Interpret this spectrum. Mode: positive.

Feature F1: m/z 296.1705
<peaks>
83.0495|0.05 C5H7O+
83.0859|0.04 C6H11+
87.0443|0.05 C4H7O2+
89.0599|0.60 C4H9O2+
99.0444|0.04
101.0599|0.09 C5H9O2+
103.0392|0.94 C4H7O3+
111.0808|0.04 C7H11O+
115.0756|1.00 C6H11O2+
117.0548|0.17 C5H9O3+
127.0756|0.55 C7H11O2+
129.0915|0.05 C7H13O2+
133.0862|0.77 C6H13O3+
135.0807|0.03
147.0656|0.19 C6H11O4+
153.0787|0.04
155.1067|0.10 C9H15O2+
173.0812|0.05
175.1123|0.03
187.1119|0.03
189.1122|0.03
215.1072|0.03
218.1174|0.05
233.1167|0.05
236.1275|0.05
246.1112|0.04
247.1170|0.06 C11H19O6+
250.1449|0.05
261.1119|0.04
261.1707|0.17
264.0886|0.04
264.1237|0.09
278.1044|0.05
278.1397|0.12
278.1753|0.04
279.1207|0.06
</peaks>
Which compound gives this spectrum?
C12H26NO7+; most likely C12H22O7 as [M+NH4]+. No structure assigned. This scan alone may not settle the call. (p = 0.83). Elutes at 5.2 min.

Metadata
Source given for the study: environmental samples
Instrument: Q Exactive
Material: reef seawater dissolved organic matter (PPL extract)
Setting: coral reef, Moorea
Extract: solid-phase extraction (PPL)
Dataset: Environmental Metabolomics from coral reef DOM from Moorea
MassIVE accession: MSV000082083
